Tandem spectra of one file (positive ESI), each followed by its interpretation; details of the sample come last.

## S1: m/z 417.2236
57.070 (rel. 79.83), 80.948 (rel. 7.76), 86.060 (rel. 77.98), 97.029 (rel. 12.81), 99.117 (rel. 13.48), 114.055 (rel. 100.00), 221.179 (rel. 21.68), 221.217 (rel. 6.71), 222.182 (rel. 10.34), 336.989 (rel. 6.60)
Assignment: Fragments with one fitting formula: 114.055 C5H8NO2+, 99.117 C7H15+, 97.029 C5H5O2+, 86.060 C4H8NO+, 57.070 C4H9+. Ranked ion formulas (unconfirmed): C19H33N2O8+, score 0.30. tR 2.8 min.

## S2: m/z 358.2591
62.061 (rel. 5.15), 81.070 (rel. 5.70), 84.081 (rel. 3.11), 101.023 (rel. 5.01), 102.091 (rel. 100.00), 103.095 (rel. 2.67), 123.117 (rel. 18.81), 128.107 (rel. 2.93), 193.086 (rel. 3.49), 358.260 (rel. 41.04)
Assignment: Best ion formula, uncertain: C19H36NO5+. Estimated probability 0.61. tR 2.6 min.
Annotated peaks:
  358.260 precursor
  123.117 C9H15+
  102.091 C5H12NO+
  101.023 C4H5O3+
  81.070 C6H9+
  62.061 C2H8NO+
Chance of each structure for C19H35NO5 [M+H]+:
  0.12 CCCCOC(=O)CCC(=O)OC1CC(C)(C)N(CCO)C(C)(C)C1 (in silico)
  0.88 other

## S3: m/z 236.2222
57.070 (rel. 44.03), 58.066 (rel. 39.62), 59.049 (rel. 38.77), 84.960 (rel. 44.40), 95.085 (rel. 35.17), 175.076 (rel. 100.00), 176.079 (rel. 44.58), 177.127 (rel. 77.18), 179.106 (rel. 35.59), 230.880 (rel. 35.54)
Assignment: No confident match or formula. tR 2.9 min.

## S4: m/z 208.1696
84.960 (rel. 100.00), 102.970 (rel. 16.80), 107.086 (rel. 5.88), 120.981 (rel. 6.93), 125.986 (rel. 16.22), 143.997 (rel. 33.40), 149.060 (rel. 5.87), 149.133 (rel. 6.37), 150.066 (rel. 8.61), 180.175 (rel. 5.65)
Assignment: Ion formula C13H22NO+; adduct and structure open. Another ion of the same compound would help confirm this. Some main peaks are unassigned, so the spectrum may be mixed. tR 3.0 min.

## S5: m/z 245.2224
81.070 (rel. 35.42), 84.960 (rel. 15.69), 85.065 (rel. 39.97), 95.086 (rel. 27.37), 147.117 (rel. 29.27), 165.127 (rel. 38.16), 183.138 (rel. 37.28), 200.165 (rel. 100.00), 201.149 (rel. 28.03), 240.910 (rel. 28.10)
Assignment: Losses from the precursor: C2H7N to 200.165. Fragments with one fitting formula: 95.086 C7H11+, 85.065 C5H9O+, 81.070 C6H9+. tR 2.7 min.

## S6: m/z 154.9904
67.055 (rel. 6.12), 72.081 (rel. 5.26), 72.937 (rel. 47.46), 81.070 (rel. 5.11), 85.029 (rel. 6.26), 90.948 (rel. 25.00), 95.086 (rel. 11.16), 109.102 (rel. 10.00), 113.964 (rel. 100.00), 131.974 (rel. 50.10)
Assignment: Likely inorganic or metal-containing ion. Estimated probability 0.80. tR 2.7 min.

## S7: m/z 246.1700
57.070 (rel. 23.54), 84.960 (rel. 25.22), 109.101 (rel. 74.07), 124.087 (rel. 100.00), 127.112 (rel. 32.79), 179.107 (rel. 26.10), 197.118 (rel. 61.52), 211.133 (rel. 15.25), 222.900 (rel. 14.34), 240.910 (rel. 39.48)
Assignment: Ion formula C12H24NO4+; adduct and structure open. Estimated probability 0.96. tR 2.8 min.
Annotated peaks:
  211.133 C12H19O3+
  197.118 C11H17O3+
  179.107 C11H15O2+
  127.112 C8H15O+
  109.101 C8H13+
  57.070 C4H9+

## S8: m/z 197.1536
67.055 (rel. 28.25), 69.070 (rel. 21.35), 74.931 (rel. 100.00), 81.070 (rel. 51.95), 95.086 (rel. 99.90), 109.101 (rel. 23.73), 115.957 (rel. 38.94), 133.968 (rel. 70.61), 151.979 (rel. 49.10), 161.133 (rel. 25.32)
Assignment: Ion formula C12H21O2+; adduct and structure open. Estimated probability 1.00. tR 3.0 min.
Annotated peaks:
  161.133 C12H17+
  109.101 C8H13+
  95.086 C7H11+
  81.070 C6H9+
  69.070 C5H9+
  67.055 C5H7+

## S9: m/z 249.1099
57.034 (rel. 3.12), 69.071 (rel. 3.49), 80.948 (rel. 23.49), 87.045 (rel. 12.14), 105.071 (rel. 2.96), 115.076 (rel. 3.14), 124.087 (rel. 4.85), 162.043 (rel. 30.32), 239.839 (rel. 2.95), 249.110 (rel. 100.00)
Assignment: Best ion formula, uncertain: C12H18NaO4+. Another ion of the same compound would help confirm this. tR 2.7 min.

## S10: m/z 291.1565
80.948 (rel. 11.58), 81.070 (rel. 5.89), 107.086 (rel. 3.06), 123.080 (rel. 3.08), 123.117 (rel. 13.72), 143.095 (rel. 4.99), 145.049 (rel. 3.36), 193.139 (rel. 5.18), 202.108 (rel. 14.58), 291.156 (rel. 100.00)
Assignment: Fragments with one fitting formula: 123.117 C9H15+, 107.086 C8H11+, 81.070 C6H9+. tR 2.9 min.

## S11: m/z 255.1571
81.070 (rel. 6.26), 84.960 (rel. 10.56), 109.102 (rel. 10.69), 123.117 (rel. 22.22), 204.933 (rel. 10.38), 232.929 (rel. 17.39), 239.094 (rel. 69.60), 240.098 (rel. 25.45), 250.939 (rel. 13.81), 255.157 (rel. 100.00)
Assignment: Unassigned. tR 2.7 min.

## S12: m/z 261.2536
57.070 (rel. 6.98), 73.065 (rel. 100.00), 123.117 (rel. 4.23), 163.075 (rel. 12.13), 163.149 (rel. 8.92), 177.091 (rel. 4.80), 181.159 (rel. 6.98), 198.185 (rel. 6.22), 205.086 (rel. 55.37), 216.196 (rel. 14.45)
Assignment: Best ion formula, uncertain: C14H33N2O2+. Another ion of the same compound would help confirm this. Estimated probability 0.63. tR 2.8 min.
Annotated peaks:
  216.196 C12H26NO2+
  198.185 C12H24NO+
  123.117 C9H15+
  73.065 C4H9O+
  57.070 C4H9+

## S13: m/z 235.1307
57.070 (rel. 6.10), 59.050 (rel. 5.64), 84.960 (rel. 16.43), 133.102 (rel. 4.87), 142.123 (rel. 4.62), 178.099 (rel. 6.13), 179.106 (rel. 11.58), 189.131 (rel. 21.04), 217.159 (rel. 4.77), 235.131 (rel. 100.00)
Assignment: Best ion formula, uncertain: C12H20NaO3+. The call may need more than this one scan. tR 2.9 min.

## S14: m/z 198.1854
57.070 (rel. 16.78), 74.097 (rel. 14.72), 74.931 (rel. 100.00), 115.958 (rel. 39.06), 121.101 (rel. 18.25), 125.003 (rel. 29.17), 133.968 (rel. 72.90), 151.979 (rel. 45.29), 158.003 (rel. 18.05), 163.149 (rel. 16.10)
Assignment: Ion formula C12H24NO+; adduct and structure open. Some main peaks are unassigned, so the spectrum may be mixed. tR 2.8 min.

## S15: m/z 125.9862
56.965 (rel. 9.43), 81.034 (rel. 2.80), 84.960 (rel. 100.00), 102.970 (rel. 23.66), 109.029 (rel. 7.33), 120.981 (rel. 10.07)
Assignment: Probably not a sample metabolite as such: calcium adduct ion, CaC3H4NO2+. Estimated probability 0.65. tR 3.0 min.

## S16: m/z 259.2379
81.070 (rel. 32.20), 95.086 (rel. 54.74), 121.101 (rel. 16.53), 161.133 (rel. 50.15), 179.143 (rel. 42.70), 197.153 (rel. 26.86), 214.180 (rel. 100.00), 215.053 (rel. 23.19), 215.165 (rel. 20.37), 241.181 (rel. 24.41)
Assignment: Losses from the precursor: C2H7N to 214.180. Fragments with one fitting formula: 95.086 C7H11+, 81.070 C6H9+. tR 3.0 min.

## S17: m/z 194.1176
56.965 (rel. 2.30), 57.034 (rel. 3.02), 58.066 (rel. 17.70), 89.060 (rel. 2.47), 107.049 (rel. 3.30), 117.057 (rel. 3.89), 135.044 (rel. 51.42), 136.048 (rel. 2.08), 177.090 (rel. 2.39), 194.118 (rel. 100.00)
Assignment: [M]+ of C11H16NO2; best candidate, uncertain: (4-carboxyphenyl)methyl-trimethylazanium, C[N+](C)(C)Cc1ccc(C(=O)O)cc1. Estimated probability 0.55. tR 3.0 min.
Annotated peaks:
  194.118 precursor
  177.090 C11H13O2+
  135.044 C8H7O2+
  107.049 C7H7O+
  58.066 C3H8N+
  57.034 C3H5O+
Chance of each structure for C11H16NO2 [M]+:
  0.55 (4-carboxyphenyl)methyl-trimethylazanium, C[N+](C)(C)Cc1ccc(C(=O)O)cc1
  0.06 (3-carboxyphenyl)methyl-trimethylazanium, C[N+](C)(C)Cc1cccc(C(=O)O)c1
  0.39 other

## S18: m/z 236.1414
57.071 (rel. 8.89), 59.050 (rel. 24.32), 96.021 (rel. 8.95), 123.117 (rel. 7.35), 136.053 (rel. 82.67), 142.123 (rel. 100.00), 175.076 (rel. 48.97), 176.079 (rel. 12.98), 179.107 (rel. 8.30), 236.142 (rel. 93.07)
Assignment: Best ion formula, uncertain: C11H23ClNO2+. A better scan would help confirm this. Estimated probability 0.71. tR 2.9 min.
Annotated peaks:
  236.142 precursor
  142.123 C8H16NO+
  136.053 C5H11ClNO+
  123.117 C9H15+
  96.021 C2H7ClNO+
  59.050 C3H7O+
  57.071 C4H9+
Chance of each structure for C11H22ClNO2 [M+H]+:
  0.12 CC1(C)CC(O)CC(C)(C)N1OCCCl (in silico)
  0.88 other

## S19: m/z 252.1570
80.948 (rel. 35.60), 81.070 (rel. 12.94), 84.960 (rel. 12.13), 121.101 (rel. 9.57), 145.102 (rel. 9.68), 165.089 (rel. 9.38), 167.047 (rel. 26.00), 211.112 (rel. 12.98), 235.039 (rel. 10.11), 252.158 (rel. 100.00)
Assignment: Ion formula C12H23NNaO3+; adduct and structure open. Another ion of the same compound would help confirm this. tR 2.8 min.

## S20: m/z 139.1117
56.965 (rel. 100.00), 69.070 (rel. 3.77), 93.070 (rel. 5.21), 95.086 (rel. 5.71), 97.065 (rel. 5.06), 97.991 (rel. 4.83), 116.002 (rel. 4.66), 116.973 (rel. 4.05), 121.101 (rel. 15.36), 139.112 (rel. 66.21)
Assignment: Ion formula C9H15O+; adduct and structure open. A better scan would help confirm this. Some main peaks are unassigned, so the spectrum may be mixed. tR 3.0 min.

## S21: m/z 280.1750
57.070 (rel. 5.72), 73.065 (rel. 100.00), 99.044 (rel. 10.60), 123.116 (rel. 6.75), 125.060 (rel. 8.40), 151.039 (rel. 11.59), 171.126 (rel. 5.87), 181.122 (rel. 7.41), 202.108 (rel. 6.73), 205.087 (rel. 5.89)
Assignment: Best ion formula, uncertain: C12H26NO6+. Estimated probability 0.61. tR 2.8 min.
Annotated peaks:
  202.108 C9H16NO4+
  181.122 C11H17O2+
  151.039 C8H7O3+
  125.060 C7H9O2+
  123.116 C9H15+
  99.044 C5H7O2+
  73.065 C4H9O+
  57.070 C4H9+

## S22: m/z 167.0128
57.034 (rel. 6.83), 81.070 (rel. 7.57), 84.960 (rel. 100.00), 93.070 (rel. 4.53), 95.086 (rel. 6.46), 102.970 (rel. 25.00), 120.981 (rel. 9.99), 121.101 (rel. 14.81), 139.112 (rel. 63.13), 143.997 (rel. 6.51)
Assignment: Likely inorganic or metal-containing ion. A better scan would help confirm this. Estimated probability 0.78. tR 3.0 min.

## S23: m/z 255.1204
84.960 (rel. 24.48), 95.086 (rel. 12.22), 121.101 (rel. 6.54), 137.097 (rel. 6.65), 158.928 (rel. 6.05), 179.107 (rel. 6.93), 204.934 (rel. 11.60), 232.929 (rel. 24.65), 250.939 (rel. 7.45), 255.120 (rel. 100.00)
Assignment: Best ion formula, uncertain: C11H20NaO5+. Another ion of the same compound would help confirm this. tR 2.8 min.

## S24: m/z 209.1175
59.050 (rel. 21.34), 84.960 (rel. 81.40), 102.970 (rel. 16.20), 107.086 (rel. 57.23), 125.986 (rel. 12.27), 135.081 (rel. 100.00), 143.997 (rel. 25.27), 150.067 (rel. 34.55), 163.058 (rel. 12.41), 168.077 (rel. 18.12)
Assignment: Ion formula C12H17O3+; adduct and structure open. tR 2.9 min.

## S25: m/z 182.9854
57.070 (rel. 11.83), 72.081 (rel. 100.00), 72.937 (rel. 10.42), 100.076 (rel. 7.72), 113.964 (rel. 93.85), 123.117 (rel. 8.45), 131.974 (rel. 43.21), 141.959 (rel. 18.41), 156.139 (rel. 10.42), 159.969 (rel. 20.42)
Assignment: Probably not a sample metabolite as such: iron adduct ion, FeC5H7N2O2+. Estimated probability 0.82. tR 2.8 min.

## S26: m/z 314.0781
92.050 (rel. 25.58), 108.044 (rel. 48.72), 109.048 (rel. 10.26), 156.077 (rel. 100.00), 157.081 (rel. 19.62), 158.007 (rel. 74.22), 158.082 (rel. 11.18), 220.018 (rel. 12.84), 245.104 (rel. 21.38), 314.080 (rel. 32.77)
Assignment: Fragments with one fitting formula: 158.082 C7H12NO3+, 92.050 C6H6N+. tR 2.6 min.

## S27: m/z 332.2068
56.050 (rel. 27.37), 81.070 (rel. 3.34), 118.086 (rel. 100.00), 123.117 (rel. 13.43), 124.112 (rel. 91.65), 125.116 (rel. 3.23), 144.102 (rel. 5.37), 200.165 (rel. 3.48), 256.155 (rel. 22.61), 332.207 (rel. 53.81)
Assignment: C16H30NO6+; most likely C16H29NO6 as [M+H]+. No structure assigned. Estimated probability 0.84. tR 2.7 min.
Annotated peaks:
  332.207 precursor
  256.155 C13H22NO4+
  144.102 C7H14NO2+
  124.112 C8H14N+
  123.117 C9H15+
  118.086 C5H12NO2+
  56.050 C3H6N+

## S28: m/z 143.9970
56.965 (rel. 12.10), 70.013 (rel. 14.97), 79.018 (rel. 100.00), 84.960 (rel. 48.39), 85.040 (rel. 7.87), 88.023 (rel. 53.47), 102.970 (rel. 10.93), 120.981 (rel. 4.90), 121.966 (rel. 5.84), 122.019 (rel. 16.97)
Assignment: Fragments with one fitting formula: 79.018 C5H3O+. tR 2.8 min.

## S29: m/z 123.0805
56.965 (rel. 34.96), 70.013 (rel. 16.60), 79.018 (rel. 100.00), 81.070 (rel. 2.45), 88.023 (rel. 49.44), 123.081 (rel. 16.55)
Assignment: C8H11O+; most likely C8H10O as [M+H]+. No structure assigned. tR 2.7 min.

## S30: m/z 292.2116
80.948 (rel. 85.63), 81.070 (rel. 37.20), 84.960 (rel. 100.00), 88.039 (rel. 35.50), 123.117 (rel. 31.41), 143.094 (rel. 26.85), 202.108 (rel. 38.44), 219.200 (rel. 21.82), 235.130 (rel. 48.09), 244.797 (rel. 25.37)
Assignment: Fragments with one fitting formula: 88.039 C3H6NO2+, 81.070 C6H9+. tR 2.9 min.

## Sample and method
Source given for the study: environmental samples
MS platform: Q Exactive
Preparation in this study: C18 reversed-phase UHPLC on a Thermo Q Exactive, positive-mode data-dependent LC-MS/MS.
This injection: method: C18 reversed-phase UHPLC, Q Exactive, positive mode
Dataset: EMP 500 Metabolomics
Accession: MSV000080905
